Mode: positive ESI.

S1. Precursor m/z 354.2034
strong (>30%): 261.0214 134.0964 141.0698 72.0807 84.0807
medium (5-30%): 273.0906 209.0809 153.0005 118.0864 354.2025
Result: Low-mass fragments fit 141.0698 C11H9+, 134.0964 C9H12N+, 118.0864 C5H12NO2+, 84.0807 C5H10N+, 72.0807 C4H10N+. Possible markers: 84.0807 (lysine or pipecolate immonium). RT 4.4 min.

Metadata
Organism or sample type: Mus musculus
MS platform: Q Exactive
Material: feces
Strain: C57BL/6J
Method: Q Exactive
Dataset: Hyperglycemic Gut Antibiotic Resilience
